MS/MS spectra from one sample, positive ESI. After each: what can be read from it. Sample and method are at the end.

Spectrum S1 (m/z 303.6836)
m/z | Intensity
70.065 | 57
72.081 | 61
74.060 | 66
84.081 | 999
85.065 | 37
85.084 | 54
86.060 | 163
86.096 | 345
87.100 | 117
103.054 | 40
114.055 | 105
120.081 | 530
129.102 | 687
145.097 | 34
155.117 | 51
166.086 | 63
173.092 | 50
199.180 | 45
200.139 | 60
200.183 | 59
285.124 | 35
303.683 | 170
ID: Low-mass fragments fit 86.096 C5H12N+, 86.060 C4H8NO+, 84.081 C5H10N+, 74.060 C3H8NO+, 72.081 C4H10N+, 70.065 C4H8N+. Often a marker: 86.096 (leucine or isoleucine immonium), 84.081 (lysine or pipecolate immonium); isomers are possible. No confident formula. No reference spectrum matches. RT 204 s.

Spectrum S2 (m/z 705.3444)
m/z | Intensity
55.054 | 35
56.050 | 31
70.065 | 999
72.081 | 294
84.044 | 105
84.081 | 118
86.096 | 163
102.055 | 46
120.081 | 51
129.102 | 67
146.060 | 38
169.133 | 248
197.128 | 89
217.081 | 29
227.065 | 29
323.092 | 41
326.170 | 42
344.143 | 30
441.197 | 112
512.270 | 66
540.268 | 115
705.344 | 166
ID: Low-mass fragments fit 169.133 C9H17N2O+, 129.102 C6H13N2O+, 120.081 C8H10N+, 86.096 C5H12N+, 84.081 C5H10N+, 84.044 C4H6NO+, 72.081 C4H10N+, 70.065 C4H8N+. Often a marker: 86.096 (leucine or isoleucine immonium), 70.065 (proline immonium); isomers are possible. No confident formula. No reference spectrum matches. RT 253 s.

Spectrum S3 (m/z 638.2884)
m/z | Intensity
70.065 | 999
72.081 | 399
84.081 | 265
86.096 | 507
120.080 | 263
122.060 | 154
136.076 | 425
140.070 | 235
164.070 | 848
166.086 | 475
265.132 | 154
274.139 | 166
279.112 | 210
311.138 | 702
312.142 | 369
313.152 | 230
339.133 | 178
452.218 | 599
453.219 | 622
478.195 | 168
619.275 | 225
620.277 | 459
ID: Mass differences fit H2O to 620.277. Low-mass fragments fit 166.086 C9H12NO2+, 140.070 C7H10NO2+, 136.076 C8H10NO+, 122.060 C7H8NO+, 120.080 C8H10N+, 86.096 C5H12N+, 84.081 C5H10N+, 72.081 C4H10N+, 70.065 C4H8N+. Often a marker: 136.076 (tyrosine immonium), 120.080 (phenylalanine immonium), 86.096 (leucine or isoleucine immonium); isomers are possible. Ranked ion formulas (unconfirmed): C34H44N3O7S+ (score 0.21, explains 96%). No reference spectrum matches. RT 254 s.

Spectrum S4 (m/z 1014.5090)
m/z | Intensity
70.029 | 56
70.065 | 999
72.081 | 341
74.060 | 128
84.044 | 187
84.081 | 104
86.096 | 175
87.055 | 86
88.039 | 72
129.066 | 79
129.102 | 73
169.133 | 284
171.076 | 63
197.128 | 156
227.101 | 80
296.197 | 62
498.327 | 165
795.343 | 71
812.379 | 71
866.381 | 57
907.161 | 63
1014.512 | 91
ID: Low-mass fragments fit 171.076 C7H11N2O3+, 169.133 C9H17N2O+, 129.102 C6H13N2O+, 129.066 C5H9N2O2+, 88.039 C3H6NO2+, 87.055 C3H7N2O+, 86.096 C5H12N+, 84.081 C5H10N+, 84.044 C4H6NO+, 74.060 C3H8NO+, 72.081 C4H10N+, 70.065 C4H8N+, 70.029 C3H4NO+. Often a marker: 86.096 (leucine or isoleucine immonium), 84.044 (glutamate or glutamine fragment), 70.065 (proline immonium); isomers are possible. No confident formula. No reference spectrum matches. RT 257 s.

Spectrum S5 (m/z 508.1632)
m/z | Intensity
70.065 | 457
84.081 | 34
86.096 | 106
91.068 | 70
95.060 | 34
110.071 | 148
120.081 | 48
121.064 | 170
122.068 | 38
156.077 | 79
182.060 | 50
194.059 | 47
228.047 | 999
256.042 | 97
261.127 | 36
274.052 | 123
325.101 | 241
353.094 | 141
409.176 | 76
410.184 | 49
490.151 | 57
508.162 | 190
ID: Low-mass fragments fit 121.064 C8H9O+, 110.071 C5H8N3+, 86.096 C5H12N+, 70.065 C4H8N+. Often a marker: 70.065 (proline immonium); isomers are possible. Ranked ion formulas (unconfirmed): C25H26N5O5S+ (score 0.14, explains 93%). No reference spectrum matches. RT 271 s.

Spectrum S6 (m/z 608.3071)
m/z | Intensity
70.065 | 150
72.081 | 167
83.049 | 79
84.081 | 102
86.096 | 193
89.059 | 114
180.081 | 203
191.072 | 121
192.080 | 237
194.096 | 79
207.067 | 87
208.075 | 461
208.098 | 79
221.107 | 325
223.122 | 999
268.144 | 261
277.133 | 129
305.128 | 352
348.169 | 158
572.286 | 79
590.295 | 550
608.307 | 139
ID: Ion C32H42N5O7+, likely [M+H]+ of C32H41N5O7; structure open. Confidence 0.86. RT 272 s.
Fragment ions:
  70.065: C4H8N+
  72.081: C4H10N+
  83.049: C5H7O+
  84.081: C5H10N+
  86.096: C5H12N+
  180.081: C13H10N+
  191.072: C14H9N+•
  192.080: C14H10N+
  194.096: C14H12N+
  208.075: C14H10NO+
  221.107: C15H13N2+
  223.122: C15H15N2+
  268.144: C16H18N3O+
  277.133: C18H17N2O+
  305.128: C19H17N2O2+
  348.169: C21H22N3O2+
  572.286: C32H38N5O5+
  590.295: C32H40N5O6+
  608.307: C32H42N5O7+ precursor

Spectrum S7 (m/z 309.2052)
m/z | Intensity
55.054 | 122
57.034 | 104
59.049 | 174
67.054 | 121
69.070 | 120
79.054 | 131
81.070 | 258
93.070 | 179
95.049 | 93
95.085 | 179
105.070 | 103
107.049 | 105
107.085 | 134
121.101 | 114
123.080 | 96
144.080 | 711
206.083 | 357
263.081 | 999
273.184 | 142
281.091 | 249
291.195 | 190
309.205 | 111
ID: Composition C18H29O4+; not identified further. This scan alone may not settle the call. RT 313 s.

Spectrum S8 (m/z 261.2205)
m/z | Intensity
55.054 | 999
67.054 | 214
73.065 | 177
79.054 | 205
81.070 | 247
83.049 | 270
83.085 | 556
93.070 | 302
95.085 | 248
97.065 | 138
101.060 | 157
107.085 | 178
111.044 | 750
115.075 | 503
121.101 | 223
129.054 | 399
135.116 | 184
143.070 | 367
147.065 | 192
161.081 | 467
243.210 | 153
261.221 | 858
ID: Ion formula probably C18H29O+. Confidence 0.87. RT 325 s.
Fragment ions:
  55.054: C4H7+
  67.054: C5H7+
  73.065: C4H9O+
  79.054: C6H7+
  81.070: C6H9+
  83.049: C5H7O+
  83.085: C6H11+
  93.070: C7H9+
  95.085: C7H11+
  97.065: C6H9O+
  107.085: C8H11+
  121.101: C9H13+
  135.116: C10H15+
  243.210: C18H27+
  261.221: C18H29O+ precursor

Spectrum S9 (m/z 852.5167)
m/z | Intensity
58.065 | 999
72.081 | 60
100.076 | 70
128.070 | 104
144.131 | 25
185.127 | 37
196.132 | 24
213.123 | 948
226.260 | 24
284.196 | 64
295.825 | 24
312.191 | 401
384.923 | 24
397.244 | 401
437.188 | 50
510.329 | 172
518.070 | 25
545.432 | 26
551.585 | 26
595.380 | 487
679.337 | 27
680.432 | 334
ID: Low-mass fragments fit 128.070 C6H10NO2+, 100.076 C5H10NO+, 72.081 C4H10N+, 58.065 C3H8N+. No confident formula. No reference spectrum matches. RT 394 s.

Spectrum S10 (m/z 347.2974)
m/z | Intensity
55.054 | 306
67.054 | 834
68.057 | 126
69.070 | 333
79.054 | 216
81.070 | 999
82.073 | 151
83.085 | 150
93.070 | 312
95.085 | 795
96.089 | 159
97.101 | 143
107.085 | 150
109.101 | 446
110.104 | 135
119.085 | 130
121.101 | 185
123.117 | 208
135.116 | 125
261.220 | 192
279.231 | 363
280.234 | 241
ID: Ion C19H40NO4+, likely [M+NH4]+ of C19H36O4; structure open. The selected precursor is its M+1 isotope peak. Confidence 0.83. RT 427 s.

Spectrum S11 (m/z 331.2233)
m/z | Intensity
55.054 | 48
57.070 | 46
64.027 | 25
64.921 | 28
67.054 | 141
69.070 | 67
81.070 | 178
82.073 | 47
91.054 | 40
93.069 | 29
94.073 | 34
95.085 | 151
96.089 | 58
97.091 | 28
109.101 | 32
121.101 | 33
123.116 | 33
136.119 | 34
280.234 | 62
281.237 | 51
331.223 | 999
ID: Tentatively the lipid FA 18:3;O methyl ester (C19H32O3, [M+Na]+). Another ion of the same compound would help confirm this. Confidence 0.60. RT 490 s.
Fragment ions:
  55.054: C4H7+
  57.070: C4H9+
  67.054: C5H7+
  69.070: C5H9+
  81.070: C6H9+
  91.054: C7H7+
  93.069: C7H9+
  95.085: C7H11+
  109.101: C8H13+
  121.101: C9H13+
  123.116: C9H15+
  331.223: C19H32NaO3+ precursor

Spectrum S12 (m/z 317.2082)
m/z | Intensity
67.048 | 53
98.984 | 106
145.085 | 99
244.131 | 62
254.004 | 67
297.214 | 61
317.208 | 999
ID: Ion formula probably C18H30NaO3+. RT 498 s.

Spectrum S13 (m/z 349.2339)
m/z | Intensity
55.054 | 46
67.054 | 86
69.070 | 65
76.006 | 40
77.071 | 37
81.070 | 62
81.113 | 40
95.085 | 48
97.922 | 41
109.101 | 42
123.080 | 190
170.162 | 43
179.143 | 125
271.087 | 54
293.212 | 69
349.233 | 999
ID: Ion formula probably C19H34NaO4+. Another ion of the same compound would help confirm this. Confidence 0.82. RT 504 s.
Fragment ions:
  55.054: C4H7+
  67.054: C5H7+
  69.070: C5H9+
  81.070: C6H9+
  95.085: C7H11+
  109.101: C8H13+
  123.080: C8H11O+
  179.143: C12H19O+
  349.233: C19H34NaO4+ precursor

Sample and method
Species: Mus musculus
Acquired on: Q Exactive
Material: feces
Extract: 70% methanol
Genotype: wild type
Title: BAAT knockout mouse metabolome
